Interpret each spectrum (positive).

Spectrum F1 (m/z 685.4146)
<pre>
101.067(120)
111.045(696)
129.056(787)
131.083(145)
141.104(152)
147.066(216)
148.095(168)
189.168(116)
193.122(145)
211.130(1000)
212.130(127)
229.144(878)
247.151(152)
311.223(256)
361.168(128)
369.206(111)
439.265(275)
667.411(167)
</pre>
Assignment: Best ion formula, uncertain: C36H61O12+. A better scan would help confirm this. RT 437 s.

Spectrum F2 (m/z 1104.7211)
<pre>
220.947(56)
300.291(86) C18H38NO2+
434.916(58)
496.285(61)
505.095(68)
634.613(62) C41H80NO3+
661.290(58)
665.330(76)
680.662(125)
681.637(78) C43H85O5+
682.634(1000) C42H84NO5+
683.636(346)
684.593(69)
684.634(145) C42H87NO3P+
719.442(66) C33H67O16+
761.876(77)
791.442(65)
796.126(70)
</pre>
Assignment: C54H107NO19P+; most likely C54H106NO19P as [M+H]+. No structure assigned. A better scan would help confirm this. RT 445 s.
Chance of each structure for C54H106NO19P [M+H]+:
MIPC-D (C24), CCCCCCCCCCCCCCCCCCCCCC(O)C(O)C(=O)NC(COP(=O)(O)OC1C(O)C(O)C(O)C(O)C1OC1OC(CO)C(O)C(O)C1O)C(O)C(O)CCCCCCCCCCCCCC, p=24%
not listed, p=76%

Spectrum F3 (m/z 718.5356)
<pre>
135.112(138)
175.068(129)
195.000(381)
255.212(115) C19H27+
279.170(125) C13H28O4P+
282.277(162) C18H36NO+
299.139(111) C15H24O4P+
303.194(166) C19H27O3+
320.098(139)
362.295(125)
499.836(111)
506.229(114)
523.467(151)
549.394(129) C29H58O7P+
577.527(1000) C34H74O4P+
578.526(228) C33H73NO4P+
715.449(114)
716.437(180)
</pre>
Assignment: Best ion formula, uncertain: C39H77NO8P+. Class: Glycerophospholipids. RT 444 s.

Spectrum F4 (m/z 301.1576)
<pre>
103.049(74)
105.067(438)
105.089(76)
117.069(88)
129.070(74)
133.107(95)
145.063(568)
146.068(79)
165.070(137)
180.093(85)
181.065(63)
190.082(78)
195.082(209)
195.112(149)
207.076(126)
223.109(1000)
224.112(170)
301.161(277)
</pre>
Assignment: Precursor loses C6H6 to 223.109. Small ions: 129.070 C10H9+, 103.049 C3H7N2O2+. RT 447 s.

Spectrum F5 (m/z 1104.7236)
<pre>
181.072(93)
191.110(86)
211.204(86) C14H27O+
318.193(94)
360.167(81) C16H26NO8+
403.241(78)
423.187(92)
496.268(70)
519.016(76)
537.481(68)
664.667(72)
665.604(99)
680.653(140) C43H86NO4+
681.653(71)
682.634(1000) C42H84NO5+
683.634(210)
981.480(72)
1087.439(85)
</pre>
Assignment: C54H107NO19P+; most likely C54H106NO19P as [M+H]+. No structure assigned. A better scan would help confirm this. RT 446 s.
Chance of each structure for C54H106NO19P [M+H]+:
MIPC-D (C24), CCCCCCCCCCCCCCCCCCCCCC(O)C(O)C(=O)NC(COP(=O)(O)OC1C(O)C(O)C(O)C(O)C1OC1OC(CO)C(O)C(O)C1O)C(O)C(O)CCCCCCCCCCCCCC, p=24%
not listed, p=76%

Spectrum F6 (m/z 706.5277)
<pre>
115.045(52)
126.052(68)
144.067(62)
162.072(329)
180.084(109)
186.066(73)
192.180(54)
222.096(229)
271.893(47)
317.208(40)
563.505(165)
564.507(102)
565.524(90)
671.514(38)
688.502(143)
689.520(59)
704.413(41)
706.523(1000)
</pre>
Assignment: Best ion formula, uncertain: C41H72NO8+. A better scan would help confirm this. RT 433 s.

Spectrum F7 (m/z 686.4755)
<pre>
121.100(142) C9H13+
142.025(1000)
161.119(98)
173.138(124)
187.146(122)
193.197(105)
205.195(105) C15H25+
207.135(115) C11H20NaO2+
296.261(121)
321.236(98)
414.269(122)
565.298(99)
592.882(98)
617.300(117)
650.453(299)
666.453(100)
668.449(504)
669.459(312)
</pre>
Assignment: Probably PE 30:0, C35H70NO8P, as [M+Na]+. Another ion of the same compound would help confirm this. RT 431 s.

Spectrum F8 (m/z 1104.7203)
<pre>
217.100(72)
261.028(69)
283.255(63)
299.248(76)
357.265(67)
503.116(70)
523.206(67)
587.242(65)
635.347(63) C27H55O16+
664.639(82)
680.655(175) C43H86NO4+
681.648(107)
682.634(1000) C42H84NO5+
683.147(65)
683.634(260)
684.649(78) C42H86NO5+
712.448(92) C34H66NO14+
1044.588(77)
</pre>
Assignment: C54H107NO19P+; most likely C54H106NO19P as [M+H]+. No structure assigned. A better scan would help confirm this. RT 444 s.
Chance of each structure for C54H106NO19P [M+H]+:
MIPC-D (C24), CCCCCCCCCCCCCCCCCCCCCC(O)C(O)C(=O)NC(COP(=O)(O)OC1C(O)C(O)C(O)C(O)C1OC1OC(CO)C(O)C(O)C1O)C(O)C(O)CCCCCCCCCCCCCC, p=24%
not listed, p=76%

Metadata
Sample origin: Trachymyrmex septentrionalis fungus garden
MS platform: maXis
Study design: Fungus gardens of the ant Trachymyrmex septentrionalis were extracted and profiled by LC-MS/MS for metabolomics. Samples are numbered fungus garden extracts with no explicit treatment groups, alongside methanol blanks and standard mixes.
Extract: DCM:MeOH 2:1
Method: C18 UHPLC, maXis Q-TOF ESI
Material: fungus garden
Data set: 20180213 NSF FGA metadata MassIVE
